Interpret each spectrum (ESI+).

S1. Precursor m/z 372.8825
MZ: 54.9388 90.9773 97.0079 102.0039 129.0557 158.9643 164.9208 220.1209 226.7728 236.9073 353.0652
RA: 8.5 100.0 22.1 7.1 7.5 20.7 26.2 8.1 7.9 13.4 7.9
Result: Likely inorganic or metal-containing ion. Estimated probability 0.80. The spectrum may be mixed. RT 34.9 min. Energy setting: 27.5.

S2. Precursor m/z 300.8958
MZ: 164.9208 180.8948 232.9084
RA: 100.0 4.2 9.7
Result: Likely inorganic or metal-containing ion. Estimated probability 0.80. RT 34.9 min. Energy setting: 27.5.

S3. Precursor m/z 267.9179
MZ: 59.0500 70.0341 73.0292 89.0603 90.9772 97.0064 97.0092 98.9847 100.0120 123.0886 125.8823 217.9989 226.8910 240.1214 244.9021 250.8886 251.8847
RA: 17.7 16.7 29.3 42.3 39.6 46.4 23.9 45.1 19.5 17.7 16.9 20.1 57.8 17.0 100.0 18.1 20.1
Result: Likely inorganic or metal-containing ion. Estimated probability 0.80. The spectrum may be mixed. RT 35.0 min. Energy setting: 27.5.

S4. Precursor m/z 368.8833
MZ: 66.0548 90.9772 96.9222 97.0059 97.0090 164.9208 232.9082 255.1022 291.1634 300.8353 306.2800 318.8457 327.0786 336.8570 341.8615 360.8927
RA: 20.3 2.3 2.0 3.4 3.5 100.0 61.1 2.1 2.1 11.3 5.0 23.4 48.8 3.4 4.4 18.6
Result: Likely inorganic or metal-containing ion. Estimated probability 0.80. The spectrum may be mixed. RT 34.9 min. Energy setting: 27.5.

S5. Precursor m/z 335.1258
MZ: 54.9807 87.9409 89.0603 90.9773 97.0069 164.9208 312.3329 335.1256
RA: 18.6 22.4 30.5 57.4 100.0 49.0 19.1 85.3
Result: The ion is C19H20NaO4+. Another ion of the same compound would help confirm this. Some main peaks are unassigned, so the spectrum may be mixed. RT 35.0 min. Energy setting: 27.5.

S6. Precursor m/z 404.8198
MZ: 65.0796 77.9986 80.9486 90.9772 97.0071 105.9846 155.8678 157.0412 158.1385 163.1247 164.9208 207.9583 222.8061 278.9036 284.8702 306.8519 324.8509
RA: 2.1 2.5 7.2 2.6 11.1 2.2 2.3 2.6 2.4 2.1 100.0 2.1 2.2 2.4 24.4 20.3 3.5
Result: Likely inorganic or metal-containing ion. Estimated probability 0.80. RT 34.9 min. Energy setting: 27.5.

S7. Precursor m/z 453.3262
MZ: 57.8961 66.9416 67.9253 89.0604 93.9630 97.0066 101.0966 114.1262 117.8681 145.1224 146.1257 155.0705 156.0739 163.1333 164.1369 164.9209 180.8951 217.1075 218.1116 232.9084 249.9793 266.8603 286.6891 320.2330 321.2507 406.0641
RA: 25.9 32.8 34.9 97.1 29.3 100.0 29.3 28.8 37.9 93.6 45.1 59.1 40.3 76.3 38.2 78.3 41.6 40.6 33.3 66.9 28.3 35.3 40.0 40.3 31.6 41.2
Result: The ion is C22H46NO8+. The selected precursor is its M+1 isotope peak. RT 34.9 min. Energy setting: 27.5.

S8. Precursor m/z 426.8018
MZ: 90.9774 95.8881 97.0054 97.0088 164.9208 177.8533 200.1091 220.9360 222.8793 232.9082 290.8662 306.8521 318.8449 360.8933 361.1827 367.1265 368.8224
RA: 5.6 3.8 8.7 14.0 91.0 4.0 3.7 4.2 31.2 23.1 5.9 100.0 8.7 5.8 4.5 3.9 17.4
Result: Likely inorganic or metal-containing ion. Estimated probability 0.80. The spectrum may be mixed. RT 35.0 min. Energy setting: 27.5.

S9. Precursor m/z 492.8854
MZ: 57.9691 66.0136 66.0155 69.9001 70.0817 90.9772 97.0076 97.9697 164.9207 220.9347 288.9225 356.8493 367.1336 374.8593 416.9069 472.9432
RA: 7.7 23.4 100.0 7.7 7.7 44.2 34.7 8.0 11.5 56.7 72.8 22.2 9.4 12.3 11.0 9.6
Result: Likely inorganic or metal-containing ion. Estimated probability 0.80. RT 34.9 min. Energy setting: 27.5.

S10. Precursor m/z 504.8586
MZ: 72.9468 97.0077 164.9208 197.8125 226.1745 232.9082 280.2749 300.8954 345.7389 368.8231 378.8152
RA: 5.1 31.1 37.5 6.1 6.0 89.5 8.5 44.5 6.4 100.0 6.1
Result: Likely inorganic or metal-containing ion. Estimated probability 0.80. RT 34.9 min. Energy setting: 27.5.

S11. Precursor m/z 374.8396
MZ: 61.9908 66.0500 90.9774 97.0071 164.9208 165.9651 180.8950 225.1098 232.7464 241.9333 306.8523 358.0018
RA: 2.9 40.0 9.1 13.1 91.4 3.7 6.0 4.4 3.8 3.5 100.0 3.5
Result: Likely inorganic or metal-containing ion. Estimated probability 0.80. RT 35.0 min. Energy setting: 27.5.

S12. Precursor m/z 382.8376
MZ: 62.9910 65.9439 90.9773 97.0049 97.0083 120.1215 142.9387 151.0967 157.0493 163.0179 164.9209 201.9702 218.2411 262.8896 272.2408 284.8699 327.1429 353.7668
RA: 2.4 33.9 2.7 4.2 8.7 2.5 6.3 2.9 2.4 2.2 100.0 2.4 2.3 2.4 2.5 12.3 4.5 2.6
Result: Likely inorganic or metal-containing ion. Estimated probability 0.80. RT 35.0 min. Energy setting: 27.5.

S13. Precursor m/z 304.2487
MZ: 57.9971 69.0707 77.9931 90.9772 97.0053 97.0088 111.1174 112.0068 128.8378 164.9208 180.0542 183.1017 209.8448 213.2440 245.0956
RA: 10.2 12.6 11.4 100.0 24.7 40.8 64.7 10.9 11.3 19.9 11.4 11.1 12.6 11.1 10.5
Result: The ion is C16H34NO4+. This scan alone may not settle the call. Some main peaks are unassigned, so the spectrum may be mixed. RT 34.9 min. Energy setting: 27.5.

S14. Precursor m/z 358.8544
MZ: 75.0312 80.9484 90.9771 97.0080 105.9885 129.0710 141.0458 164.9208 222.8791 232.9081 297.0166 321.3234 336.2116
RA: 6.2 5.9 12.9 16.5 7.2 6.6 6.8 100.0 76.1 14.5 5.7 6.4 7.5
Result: Likely inorganic or metal-containing ion. Estimated probability 0.80. The spectrum may be mixed. RT 35.0 min. Energy setting: 27.5.

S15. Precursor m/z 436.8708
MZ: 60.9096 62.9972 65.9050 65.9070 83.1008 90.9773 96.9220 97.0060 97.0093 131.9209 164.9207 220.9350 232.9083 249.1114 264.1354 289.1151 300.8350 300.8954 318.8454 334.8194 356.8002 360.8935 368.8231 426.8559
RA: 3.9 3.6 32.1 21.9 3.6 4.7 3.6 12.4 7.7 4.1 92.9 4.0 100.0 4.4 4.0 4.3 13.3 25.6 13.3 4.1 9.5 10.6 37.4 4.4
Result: Likely inorganic or metal-containing ion. Estimated probability 0.80. The spectrum may be mixed. RT 34.9 min. Energy setting: 27.5.

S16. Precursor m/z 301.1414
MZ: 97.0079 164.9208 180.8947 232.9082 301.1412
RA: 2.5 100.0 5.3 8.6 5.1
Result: The ion is C16H22NaO4+. Another ion of the same compound would help confirm this. Some main peaks are unassigned, so the spectrum may be mixed. The spectrum may be mixed. RT 34.9 min. Energy setting: 27.5.

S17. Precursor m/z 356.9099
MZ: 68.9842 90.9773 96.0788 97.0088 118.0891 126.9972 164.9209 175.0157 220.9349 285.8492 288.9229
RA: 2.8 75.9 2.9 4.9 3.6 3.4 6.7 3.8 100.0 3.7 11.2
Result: Likely inorganic or metal-containing ion. This scan alone may not settle the call. Estimated probability 0.78. RT 34.9 min. Energy setting: 27.5.

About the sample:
Source: Homo sapiens
Mass spectrometer: Thermo Q Exactive Orbitrap
Preparation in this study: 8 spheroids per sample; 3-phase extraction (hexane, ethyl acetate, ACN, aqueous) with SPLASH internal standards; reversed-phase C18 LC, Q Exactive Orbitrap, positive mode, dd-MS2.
Material: Adipocyte spheroids
Method: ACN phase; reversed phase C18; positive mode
Time: day 6
Strain: TERT-hWA
Extract: ACN phase
Treatment: adipogenic differentiation cocktail
Dataset: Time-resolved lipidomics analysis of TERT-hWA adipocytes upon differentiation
